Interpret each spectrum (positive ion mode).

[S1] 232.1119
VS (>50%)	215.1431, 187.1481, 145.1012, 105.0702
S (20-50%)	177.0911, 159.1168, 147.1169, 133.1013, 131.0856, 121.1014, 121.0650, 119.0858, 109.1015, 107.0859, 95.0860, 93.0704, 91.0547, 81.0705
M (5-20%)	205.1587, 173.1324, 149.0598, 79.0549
Low-mass fragments fit 121.1014 C9H13+, 109.1015 C8H13+, 107.0859 C8H11+, 105.0702 C8H9+, 95.0860 C7H11+, 93.0704 C7H9+, 91.0547 C7H7+, 81.0705 C6H9+, 79.0549 C6H7+. Retention time: 11.0 min.

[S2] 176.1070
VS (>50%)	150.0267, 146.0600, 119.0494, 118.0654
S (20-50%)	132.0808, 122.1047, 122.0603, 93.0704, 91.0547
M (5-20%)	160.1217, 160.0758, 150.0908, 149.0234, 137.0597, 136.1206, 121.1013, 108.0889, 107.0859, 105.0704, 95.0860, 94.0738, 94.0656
Likely formula C11H13NO ([M+H]+, ion C11H14NO+). (p = 0.83). Retention time: 11.0 min.
Fragment ions: 160.0758 C10H10NO+ loss of CH4; 150.0908 C9H12NO+ loss of C2H2; 146.0600 C9H8NO+ loss of C2H6; 132.0808 C9H10N+ loss of C2H4O; 122.0603 C7H8NO+ loss of C4H6; 121.1013 C9H13+ loss of C2HNO; 119.0494 C8H7O+ loss of C3H7N; 118.0654 C8H8N+ loss of C3H6O; 107.0859 C8H11+ loss of C3H3NO; 105.0704 C8H9+ loss of C3H5NO; 95.0860 C7H11+ loss of C4H3NO; 94.0656 C6H8N+ loss of C5H6O; 93.0704 C7H9+ loss of C4H5NO; 91.0547 C7H7+ loss of C4H7NO

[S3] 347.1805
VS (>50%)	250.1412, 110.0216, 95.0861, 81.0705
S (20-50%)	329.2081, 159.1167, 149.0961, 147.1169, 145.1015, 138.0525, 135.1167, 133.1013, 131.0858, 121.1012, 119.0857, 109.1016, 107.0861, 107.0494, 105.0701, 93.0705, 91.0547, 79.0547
Ranked ion formulas (unconfirmed): C15H27N2O7+ (score 0.80, explains 100%). The first would be C15H26N2O7 as [M+H]+. Assuming C15H27N2O7+: fragment formulas: 159.1167 C12H15+, 149.0961 C10H13O+, 147.1169 C11H15+, 145.1015 C11H13+, 135.1167 C10H15+, 133.1013 C10H13+, 131.0858 C10H11+, 121.1012 C9H13+, 119.0857 C9H11+, 109.1016 C8H13+, 107.0861 C8H11+, 107.0494 C7H7O+, 105.0701 C8H9+, 95.0861 C7H11+, 93.0705 C7H9+, 91.0547 C7H7+, 81.0705 C6H9+, 79.0547 C6H7+. Retention time: 11.0 min.

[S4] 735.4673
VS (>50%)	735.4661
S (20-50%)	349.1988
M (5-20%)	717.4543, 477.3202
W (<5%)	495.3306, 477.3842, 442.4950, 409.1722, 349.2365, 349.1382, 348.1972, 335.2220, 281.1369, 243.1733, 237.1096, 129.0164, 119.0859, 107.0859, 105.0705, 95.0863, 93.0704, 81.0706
Likely formula C39H68O11 ([M+Na]+, ion C39H68NaO11+). This scan alone may not settle the call. (p = 0.81). Retention time: 11.0 min.
Fragment ions: 735.4661 C39H68NaO11+ precursor; 717.4543 C39H66NaO10+ loss of H2O; 495.3306 C26H48NaO7+; 477.3202 C26H46NaO6+; 409.1722 C17H29O11+; 349.2365 C19H34NaO4+; 349.1988 C18H30NaO5+; 335.2220 C20H31O4+; 281.1369 C13H22NaO5+; 243.1733 C15H24NaO+; 237.1096 C11H18NaO4+; 129.0164 C3H6NaO4+; 119.0859 C9H11+; 107.0859 C8H11+; 105.0705 C8H9+; 95.0863 C7H11+; 93.0704 C7H9+; 81.0706 C6H9+

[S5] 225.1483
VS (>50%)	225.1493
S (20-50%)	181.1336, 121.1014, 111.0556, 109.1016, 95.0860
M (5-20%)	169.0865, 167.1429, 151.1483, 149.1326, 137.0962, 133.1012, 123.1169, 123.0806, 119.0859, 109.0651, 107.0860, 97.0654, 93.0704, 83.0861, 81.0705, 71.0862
Likely formula C13H20O3 ([M+H]+, ion C13H21O3+). (p = 0.75). Retention time: 11.1 min.
Fragment ions: 225.1493 C13H21O3+ precursor; 169.0865 C9H13O3+ loss of C4H8; 167.1429 C11H19O+ loss of C2H2O2; 151.1483 C11H19+ loss of C2H2O3; 149.1326 C11H17+ loss of C2H4O3; 137.0962 C9H13O+ loss of C4H8O2; 133.1012 C10H13+ loss of C3H8O3; 123.1169 C9H15+; 123.0806 C8H11O+; 121.1014 C9H13+; 119.0859 C9H11+; 109.1016 C8H13+; 109.0651 C7H9O+; 107.0860 C8H11+; 97.0654 C6H9O+; 95.0860 C7H11+; 93.0704 C7H9+; 83.0861 C6H11+; 81.0705 C6H9+; 71.0862 C5H11+

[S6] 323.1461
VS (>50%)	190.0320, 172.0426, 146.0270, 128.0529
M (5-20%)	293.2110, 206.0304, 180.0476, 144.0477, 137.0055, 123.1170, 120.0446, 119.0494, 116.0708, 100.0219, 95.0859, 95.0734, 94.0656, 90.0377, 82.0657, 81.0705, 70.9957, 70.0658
Low-mass fragments fit 123.1170 C9H15+, 116.0708 C5H10NO2+, 95.0859 C7H11+, 94.0656 C6H8N+, 82.0657 C5H8N+, 81.0705 C6H9+, 70.0658 C4H8N+. Retention time: 11.1 min.

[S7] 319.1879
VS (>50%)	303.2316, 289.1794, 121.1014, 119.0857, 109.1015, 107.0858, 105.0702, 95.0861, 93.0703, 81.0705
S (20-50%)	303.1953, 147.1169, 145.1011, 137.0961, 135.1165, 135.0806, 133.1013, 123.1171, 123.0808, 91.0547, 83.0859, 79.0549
Low-mass fragments fit 147.1169 C11H15+, 137.0961 C9H13O+, 135.0806 C9H11O+, 133.1013 C10H13+, 123.1171 C9H15+, 123.0808 C8H11O+, 121.1014 C9H13+, 119.0857 C9H11+, 109.1015 C8H13+, 107.0858 C8H11+, 105.0702 C8H9+, 95.0861 C7H11+, 93.0703 C7H9+, 91.0547 C7H7+, 83.0859 C6H11+, 81.0705 C6H9+, 79.0549 C6H7+. Retention time: 11.1 min.

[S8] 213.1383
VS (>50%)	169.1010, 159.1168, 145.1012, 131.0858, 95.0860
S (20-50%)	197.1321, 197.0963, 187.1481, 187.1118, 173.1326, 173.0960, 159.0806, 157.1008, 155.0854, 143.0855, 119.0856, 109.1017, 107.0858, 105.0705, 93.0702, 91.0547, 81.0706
Ranked ion formulas (unconfirmed): C14H17N2+ (score 0.64, explains 62%). The first would be C14H16N2 as [M+H]+. Assuming C14H17N2+: peaks explained: 173.1326 C13H17+, 169.1010 C13H13+, 159.1168 C12H15+, 157.1008 C12H13+, 155.0854 C12H11+, 145.1012 C11H13+, 143.0855 C11H11+, 131.0858 C10H11+, 119.0856 C9H11+, 109.1017 C8H13+, 107.0858 C8H11+, 105.0705 C8H9+, 95.0860 C7H11+, 93.0702 C7H9+, 91.0547 C7H7+, 81.0706 C6H9+. Retention time: 11.2 min.

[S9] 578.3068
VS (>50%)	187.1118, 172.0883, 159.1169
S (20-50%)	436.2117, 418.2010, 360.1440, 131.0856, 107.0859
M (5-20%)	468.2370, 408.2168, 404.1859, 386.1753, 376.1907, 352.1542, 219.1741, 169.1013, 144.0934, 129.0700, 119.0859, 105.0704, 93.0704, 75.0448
Likely formula C29H40N2O9 ([M+NH4]+, ion C29H44N3O9+). (p = 0.83). Retention time: 11.2 min.
Ranked candidates for C29H40N2O9 [M+NH4]+: Geldanamycin, COC1=C2CC(C)CC(OC)C(O)C(C)C=C(C)C(OC(N)=O)C(OC)C=CC=C(C)C(=O)NC(=CC1=O)C2=O 24%; Herbimycin C, COC1C=CC=C(C)C(=O)NC2=CC(=O)C=C(C2=O)C(OC)C(C)CC(OC)C(O)C(C)C=C(C)C1OC(N)=O 6%; not listed 70%
Fragment ions: 468.2370 C24H36O9+•; 436.2117 C26H30NO5+; 418.2010 C26H28NO4+; 360.1440 C19H22NO6+; 219.1741 C15H23O+; 187.1118 C13H15O+; 172.0883 C12H12O+•; 169.1013 C13H13+; 159.1169 C12H15+; 144.0934 C11H12+•; 131.0856 C10H11+; 129.0700 C10H9+; 119.0859 C9H11+; 107.0859 C8H11+; 105.0704 C8H9+; 93.0704 C7H9+; 75.0448 C3H7O2+

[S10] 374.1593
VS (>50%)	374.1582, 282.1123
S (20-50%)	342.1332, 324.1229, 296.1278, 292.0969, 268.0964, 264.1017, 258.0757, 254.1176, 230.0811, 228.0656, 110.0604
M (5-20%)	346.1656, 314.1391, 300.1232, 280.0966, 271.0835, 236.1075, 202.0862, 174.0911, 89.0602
Neutral losses: CO to 346.1656, CH4O to 342.1332, C2H4O2 to 314.1391. Low-mass fragments fit 110.0604 C6H8NO+, 89.0602 C4H9O2+. Retention time: 11.2 min.

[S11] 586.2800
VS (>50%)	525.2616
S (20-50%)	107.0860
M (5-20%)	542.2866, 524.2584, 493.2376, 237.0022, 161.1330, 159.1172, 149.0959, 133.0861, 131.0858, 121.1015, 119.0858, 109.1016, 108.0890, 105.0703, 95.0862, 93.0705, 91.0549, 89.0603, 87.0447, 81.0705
Low-mass fragments fit 161.1330 C12H17+, 159.1172 C12H15+, 133.0861 C6H13O3+, 131.0858 C10H11+, 121.1015 C9H13+, 119.0858 C9H11+, 109.1016 C8H13+, 107.0860 C8H11+, 105.0703 C8H9+, 95.0862 C7H11+, 93.0705 C7H9+, 91.0549 C7H7+, 89.0603 C4H9O2+, 87.0447 C4H7O2+, 81.0705 C6H9+. Retention time: 11.3 min.

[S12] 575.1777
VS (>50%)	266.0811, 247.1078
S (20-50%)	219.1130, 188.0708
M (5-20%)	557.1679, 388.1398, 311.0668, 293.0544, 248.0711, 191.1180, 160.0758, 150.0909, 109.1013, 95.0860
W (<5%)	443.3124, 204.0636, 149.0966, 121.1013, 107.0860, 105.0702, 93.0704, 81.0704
Low-mass fragments fit 109.1013 C8H13+, 95.0860 C7H11+. Ranked ion formulas (unconfirmed): C29H27N4O9+ (score 0.24, explains 93%). Retention time: 11.3 min.

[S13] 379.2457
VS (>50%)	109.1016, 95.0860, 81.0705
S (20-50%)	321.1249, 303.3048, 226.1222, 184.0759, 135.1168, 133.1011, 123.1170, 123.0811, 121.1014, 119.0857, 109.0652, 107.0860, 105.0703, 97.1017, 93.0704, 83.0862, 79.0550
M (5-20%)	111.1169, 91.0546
Low-mass fragments fit 135.1168 C10H15+, 133.1011 C10H13+, 123.1170 C9H15+, 123.0811 C8H11O+, 121.1014 C9H13+, 119.0857 C9H11+, 111.1169 C8H15+, 109.1016 C8H13+, 109.0652 C7H9O+, 107.0860 C8H11+, 105.0703 C8H9+, 97.1017 C7H13+, 95.0860 C7H11+, 93.0704 C7H9+, 91.0546 C7H7+, 83.0862 C6H11+, 81.0705 C6H9+. Ranked ion formulas (unconfirmed): C20H36NaO5+ (score 0.09, explains 78%). Retention time: 11.3 min.

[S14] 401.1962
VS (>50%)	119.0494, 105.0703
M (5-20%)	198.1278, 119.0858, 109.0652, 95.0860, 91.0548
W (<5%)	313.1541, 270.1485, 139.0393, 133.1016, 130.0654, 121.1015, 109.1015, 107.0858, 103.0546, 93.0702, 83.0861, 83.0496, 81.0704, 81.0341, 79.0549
Likely formula C23H28O6 ([M+H]+, ion C23H29O6+). This scan alone may not settle the call. (p = 0.91). Retention time: 11.4 min.
Fragment ions: 119.0858 C9H11+; 119.0494 C8H7O+; 109.1015 C8H13+; 109.0652 C7H9O+; 107.0858 C8H11+; 105.0703 C8H9+; 95.0860 C7H11+; 93.0702 C7H9+; 91.0548 C7H7+; 81.0704 C6H9+; 81.0341 C5H5O+; 79.0549 C6H7+

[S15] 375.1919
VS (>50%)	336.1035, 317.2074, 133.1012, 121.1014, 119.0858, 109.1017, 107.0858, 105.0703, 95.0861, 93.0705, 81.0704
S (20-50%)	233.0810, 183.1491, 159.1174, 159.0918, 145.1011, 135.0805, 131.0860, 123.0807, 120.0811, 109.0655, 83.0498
Likely formula C20H26N2O5 ([M+H]+, ion C20H27N2O5+). This scan alone may not settle the call. (p = 0.75). Retention time: 11.4 min.
Fragment ions: 233.0810 C13H13O4+; 183.1491 C10H19N2O+; 159.1174 C12H15+; 159.0918 C10H11N2+; 145.1011 C11H13+; 135.0805 C9H11O+; 133.1012 C10H13+; 131.0860 C10H11+; 123.0807 C8H11O+; 121.1014 C9H13+; 120.0811 C8H10N+; 119.0858 C9H11+; 109.1017 C8H13+; 109.0655 C7H9O+; 107.0858 C8H11+; 105.0703 C8H9+; 95.0861 C7H11+; 93.0705 C7H9+; 83.0498 C5H7O+; 81.0704 C6H9+

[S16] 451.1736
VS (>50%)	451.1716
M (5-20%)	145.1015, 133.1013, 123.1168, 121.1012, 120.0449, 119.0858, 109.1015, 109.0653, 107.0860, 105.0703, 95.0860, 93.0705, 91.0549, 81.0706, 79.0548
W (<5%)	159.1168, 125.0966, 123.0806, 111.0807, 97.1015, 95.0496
Low-mass fragments fit 159.1168 C12H15+, 145.1015 C11H13+, 133.1013 C10H13+, 125.0966 C8H13O+, 123.1168 C9H15+, 123.0806 C8H11O+, 121.1012 C9H13+, 119.0858 C9H11+, 111.0807 C7H11O+, 109.1015 C8H13+, 109.0653 C7H9O+, 107.0860 C8H11+, 105.0703 C8H9+, 97.1015 C7H13+, 95.0860 C7H11+, 95.0496 C6H7O+, 93.0705 C7H9+, 91.0549 C7H7+, 81.0706 C6H9+, 79.0548 C6H7+. Ranked ion formulas (unconfirmed): C26H27O7+ (score 0.14, explains 95%); C18H31N2O9S+ (score 0.14, explains 100%). Retention time: 11.4 min.

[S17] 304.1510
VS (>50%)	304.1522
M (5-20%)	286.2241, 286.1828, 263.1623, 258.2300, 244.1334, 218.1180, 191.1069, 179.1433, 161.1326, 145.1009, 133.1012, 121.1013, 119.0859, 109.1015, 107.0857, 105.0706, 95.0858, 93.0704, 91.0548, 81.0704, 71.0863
Low-mass fragments fit 161.1326 C12H17+, 133.1012 C10H13+, 121.1013 C9H13+, 119.0859 C9H11+, 109.1015 C8H13+, 107.0857 C8H11+, 105.0706 C8H9+, 95.0858 C7H11+, 93.0704 C7H9+, 91.0548 C7H7+, 81.0704 C6H9+. Retention time: 11.4 min.

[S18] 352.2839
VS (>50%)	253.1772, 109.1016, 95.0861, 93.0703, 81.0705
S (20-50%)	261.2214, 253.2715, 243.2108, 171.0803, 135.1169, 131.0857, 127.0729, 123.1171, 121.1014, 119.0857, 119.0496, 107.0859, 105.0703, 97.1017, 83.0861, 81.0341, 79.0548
Ion formula C21H38NO3+; adduct and structure open. (p = 0.98). Retention time: 11.4 min.
Fragment ions: 261.2214 C18H29O+ loss of C3H9NO2; 243.2108 C18H27+; 171.0803 C12H11O+; 135.1169 C10H15+; 131.0857 C10H11+; 123.1171 C9H15+; 121.1014 C9H13+; 119.0857 C9H11+; 119.0496 C8H7O+; 109.1016 C8H13+; 107.0859 C8H11+; 105.0703 C8H9+; 97.1017 C7H13+; 95.0861 C7H11+; 93.0703 C7H9+; 83.0861 C6H11+; 81.0705 C6H9+; 81.0341 C5H5O+; 79.0548 C6H7+

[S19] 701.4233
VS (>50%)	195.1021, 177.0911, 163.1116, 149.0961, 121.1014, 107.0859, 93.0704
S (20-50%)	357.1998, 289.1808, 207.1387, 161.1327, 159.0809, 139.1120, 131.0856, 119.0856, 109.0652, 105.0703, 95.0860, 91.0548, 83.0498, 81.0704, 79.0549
[M+H]+ of C40H60O10; a weak lead is Efomycin K, CC(O)C(C)C=CC(=O)C(C)C(O)C(C)C1OC(=O)C=CC=CC(C)C(C(C)C(O)C(C)C(=O)C=CC(C)C(C)O)OC(=O)C=CC=CC1C or something close to it. (p = 0.50). Retention time: 11.5 min.
Ranked candidates for C40H60O10 [M+H]+: Efomycin K, CC(O)C(C)C=CC(=O)C(C)C(O)C(C)C1OC(=O)C=CC=CC(C)C(C(C)C(O)C(C)C(=O)C=CC(C)C(C)O)OC(=O)C=CC=CC1C 26%; C=C(CCCC)C(O)C(C)=CC=CC1OC(=O)CC2OC(CC2C)C(O)C(O)C(=C)C=C(C)C(C)C(O)CC(=O)C(C)CC(=O)C2CCC1O2 (in silico) 3%; not listed 71%
Fragment ions: 289.1808 C18H25O3+; 207.1387 C13H19O2+; 195.1021 C11H15O3+; 177.0911 C11H13O2+; 163.1116 C11H15O+; 161.1327 C12H17+; 159.0809 C11H11O+; 149.0961 C10H13O+; 139.1120 C9H15O+; 131.0856 C10H11+; 121.1014 C9H13+; 119.0856 C9H11+; 109.0652 C7H9O+; 107.0859 C8H11+; 105.0703 C8H9+; 95.0860 C7H11+; 93.0704 C7H9+; 91.0548 C7H7+; 83.0498 C5H7O+; 81.0704 C6H9+; 79.0549 C6H7+

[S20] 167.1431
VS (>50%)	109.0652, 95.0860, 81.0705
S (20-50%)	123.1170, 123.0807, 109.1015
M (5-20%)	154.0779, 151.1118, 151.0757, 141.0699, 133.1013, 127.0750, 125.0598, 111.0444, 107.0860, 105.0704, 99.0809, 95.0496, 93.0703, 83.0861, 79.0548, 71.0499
Likely formula C11H18O ([M+H]+, ion C11H19O+). (p = 0.82). Retention time: 11.5 min.
Ranked candidates for C11H18O [M+H]+: 2-(4-methylcyclohex-3-en-1-yl)but-3-en-2-ol, C=CC(C)(O)C1CC=C(C)CC1 5%; 3-[(1S)-4-methylcyclohex-3-en-1-yl]but-2-en-1-ol, CC1=CCC(C(C)=CCO)CC1 4%; Nopol, CC1(C)C2CC=C(CCO)C1C2 4%; not listed 87%
Fragment ions: 151.1118 C10H15O+ loss of CH4; 133.1013 C10H13+ loss of CH6O; 123.1170 C9H15+ loss of C2H4O; 123.0807 C8H11O+ loss of C3H8; 109.1015 C8H13+ loss of C3H6O; 109.0652 C7H9O+ loss of C4H10; 107.0860 C8H11+ loss of C3H8O; 105.0704 C8H9+ loss of C3H10O; 99.0809 C6H11O+ loss of C5H8; 95.0860 C7H11+ loss of C4H8O; 95.0496 C6H7O+ loss of C5H12; 93.0703 C7H9+ loss of C4H10O; 83.0861 C6H11+ loss of C5H8O; 81.0705 C6H9+ loss of C5H10O; 79.0548 C6H7+ loss of C5H12O; 71.0499 C4H7O+ loss of C7H12

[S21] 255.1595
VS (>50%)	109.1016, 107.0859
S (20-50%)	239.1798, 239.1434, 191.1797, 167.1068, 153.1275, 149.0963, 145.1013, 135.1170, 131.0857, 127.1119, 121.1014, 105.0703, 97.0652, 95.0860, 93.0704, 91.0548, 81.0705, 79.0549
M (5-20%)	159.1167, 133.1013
Tentative composition C14H23O4+. (p = 0.57). Retention time: 11.6 min.
Fragment ions: 167.1068 C10H15O2+ loss of C4H8O2; 159.1167 C12H15+ loss of C2H8O4; 153.1275 C10H17O+; 149.0963 C10H13O+; 145.1013 C11H13+; 135.1170 C10H15+; 133.1013 C10H13+; 131.0857 C10H11+; 127.1119 C8H15O+; 121.1014 C9H13+; 109.1016 C8H13+; 107.0859 C8H11+; 105.0703 C8H9+; 97.0652 C6H9O+; 95.0860 C7H11+; 93.0704 C7H9+; 91.0548 C7H7+; 81.0705 C6H9+; 79.0549 C6H7+

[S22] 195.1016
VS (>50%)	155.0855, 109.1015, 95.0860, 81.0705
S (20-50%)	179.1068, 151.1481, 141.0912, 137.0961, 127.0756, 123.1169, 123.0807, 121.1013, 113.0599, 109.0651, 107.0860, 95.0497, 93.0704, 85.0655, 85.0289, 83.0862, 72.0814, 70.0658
Neutral losses: C2H2O3 to 121.1013, C3H2O3 to 109.1015. Low-mass fragments fit 141.0912 C8H13O2+, 137.0961 C9H13O+, 127.0756 C7H11O2+, 123.1169 C9H15+, 123.0807 C8H11O+, 121.1013 C9H13+, 113.0599 C6H9O2+, 109.1015 C8H13+, 109.0651 C7H9O+, 107.0860 C8H11+, 95.0860 C7H11+, 95.0497 C6H7O+, 93.0704 C7H9+, 85.0655 C5H9O+, 85.0289 C4H5O2+, 83.0862 C6H11+, 81.0705 C6H9+, 72.0814 C4H10N+, 70.0658 C4H8N+. Retention time: 11.6 min.

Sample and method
Source given for the study: Streptomyces
Acquired on: Q Exactive
Extract: methanol
Data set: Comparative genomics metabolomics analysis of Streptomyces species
